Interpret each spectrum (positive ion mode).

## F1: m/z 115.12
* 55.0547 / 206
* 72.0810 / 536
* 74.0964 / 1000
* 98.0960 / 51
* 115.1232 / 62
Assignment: Not annotated. Observed at 5.7 min.

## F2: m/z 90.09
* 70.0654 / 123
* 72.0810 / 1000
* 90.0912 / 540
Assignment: Small ions: 72.0810 C4H10N+. Observed at 5.8 min.

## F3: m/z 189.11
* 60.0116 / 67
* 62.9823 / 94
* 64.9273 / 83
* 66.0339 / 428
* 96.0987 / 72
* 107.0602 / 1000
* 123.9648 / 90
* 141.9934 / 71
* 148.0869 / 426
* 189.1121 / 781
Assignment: Small ions: 107.0602 C6H7N2+, 66.0339 C4H4N+. Observed at 5.9 min.

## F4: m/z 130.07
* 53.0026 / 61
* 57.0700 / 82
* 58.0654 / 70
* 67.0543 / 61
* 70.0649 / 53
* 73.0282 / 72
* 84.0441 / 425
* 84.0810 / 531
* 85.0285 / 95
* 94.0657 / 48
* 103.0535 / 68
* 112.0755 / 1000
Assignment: Small ions: 84.0810 C5H10N+, 70.0649 C4H8N+, 67.0543 C5H7+, 58.0654 C3H8N+, 57.0700 C4H9+. Often a marker: 84.0810 (lysine or pipecolate immonium); isomers are possible. Observed at 6.0 min.

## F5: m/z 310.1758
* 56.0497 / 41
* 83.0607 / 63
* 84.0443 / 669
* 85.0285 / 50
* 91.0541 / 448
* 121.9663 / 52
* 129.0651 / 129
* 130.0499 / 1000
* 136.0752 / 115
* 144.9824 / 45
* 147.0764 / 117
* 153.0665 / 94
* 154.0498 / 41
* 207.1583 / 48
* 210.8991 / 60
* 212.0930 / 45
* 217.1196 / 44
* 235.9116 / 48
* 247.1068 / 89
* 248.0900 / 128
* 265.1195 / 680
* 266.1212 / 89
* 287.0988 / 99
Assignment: Small ions: 147.0764 C5H11N2O3+, 130.0499 C5H8NO3+, 91.0541 C7H7+, 85.0285 C4H5O2+, 84.0443 C4H6NO+, 83.0607 C4H7N2+. Often a marker: 91.0541 (benzyl or tropylium), 84.0443 (glutamate or glutamine fragment); isomers are possible. Observed at 6.2 min.

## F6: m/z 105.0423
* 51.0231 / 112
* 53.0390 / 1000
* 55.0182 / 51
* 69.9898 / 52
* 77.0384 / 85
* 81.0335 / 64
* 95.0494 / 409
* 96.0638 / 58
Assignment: Small ions: 53.0390 C4H5+, 51.0231 C4H3+. Observed at 6.3 min.

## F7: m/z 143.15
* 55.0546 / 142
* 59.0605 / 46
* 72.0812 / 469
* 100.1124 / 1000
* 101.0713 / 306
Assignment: No confident match or formula. Observed at 6.3 min.

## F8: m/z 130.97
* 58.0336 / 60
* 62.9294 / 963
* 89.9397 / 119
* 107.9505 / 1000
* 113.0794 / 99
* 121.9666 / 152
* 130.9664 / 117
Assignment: Likely inorganic or metal-containing ion. (p = 0.80). Observed at 6.3 min.

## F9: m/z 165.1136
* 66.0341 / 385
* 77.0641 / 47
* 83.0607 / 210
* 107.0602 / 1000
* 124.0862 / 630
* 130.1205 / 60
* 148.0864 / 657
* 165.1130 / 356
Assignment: Small ions: 107.0602 C6H7N2+, 83.0607 C4H7N2+, 66.0341 C4H4N+. Observed at 6.5 min.

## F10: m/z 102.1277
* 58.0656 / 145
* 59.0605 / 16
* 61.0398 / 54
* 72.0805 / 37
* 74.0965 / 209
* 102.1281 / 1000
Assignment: Small ions: 74.0965 C4H12N+, 72.0805 C4H10N+, 58.0656 C3H8N+. Observed at 6.5 min.

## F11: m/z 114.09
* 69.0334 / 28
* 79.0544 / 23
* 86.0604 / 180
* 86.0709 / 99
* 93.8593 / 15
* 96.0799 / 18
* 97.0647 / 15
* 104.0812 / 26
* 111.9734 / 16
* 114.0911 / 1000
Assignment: Small ions: 97.0647 C6H9O+, 86.0709 C3H8N3+, 86.0604 C4H8NO+, 69.0334 C4H5O+. Observed at 6.6 min.

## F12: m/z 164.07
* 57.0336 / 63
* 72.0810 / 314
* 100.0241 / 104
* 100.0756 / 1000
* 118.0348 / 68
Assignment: Small ions: 100.0756 C5H10NO+, 72.0810 C4H10N+, 57.0336 C3H5O+. Observed at 6.6 min.

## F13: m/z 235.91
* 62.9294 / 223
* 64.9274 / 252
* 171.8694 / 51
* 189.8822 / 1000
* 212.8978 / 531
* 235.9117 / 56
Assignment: Likely inorganic or metal-containing ion. (p = 0.80). Observed at 6.6 min.

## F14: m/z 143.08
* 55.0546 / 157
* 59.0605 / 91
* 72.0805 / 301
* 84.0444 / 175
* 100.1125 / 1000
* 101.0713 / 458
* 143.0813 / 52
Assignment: Small ions: 101.0713 C4H9N2O+, 84.0444 C4H6NO+, 72.0805 C4H10N+, 59.0605 C2H7N2+, 55.0546 C4H7+. Often a marker: 84.0444 (glutamate or glutamine fragment); isomers are possible. Observed at 6.8 min.

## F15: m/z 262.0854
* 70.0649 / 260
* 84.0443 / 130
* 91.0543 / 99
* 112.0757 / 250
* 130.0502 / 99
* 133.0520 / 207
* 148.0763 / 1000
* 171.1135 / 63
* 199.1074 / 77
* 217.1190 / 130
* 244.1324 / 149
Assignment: Small ions: 130.0502 C5H8NO3+, 112.0757 C6H10NO+, 91.0543 C7H7+, 84.0443 C4H6NO+, 70.0649 C4H8N+. Often a marker: 70.0649 (proline immonium); isomers are possible. Observed at 6.9 min.

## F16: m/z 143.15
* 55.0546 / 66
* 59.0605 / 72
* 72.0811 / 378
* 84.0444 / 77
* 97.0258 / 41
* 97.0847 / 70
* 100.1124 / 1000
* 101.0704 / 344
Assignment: Unassigned. Observed at 6.9 min.

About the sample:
Species: Homo sapiens
MS platform: Q Exactive
Material: urine
Clinical group: resistant hypertension patients
Smoking: NonSmoker
Method: pHILIC, Q Exactive, positive mode MS/MS
Extract: chloroform/methanol/water (1:3:1)
Data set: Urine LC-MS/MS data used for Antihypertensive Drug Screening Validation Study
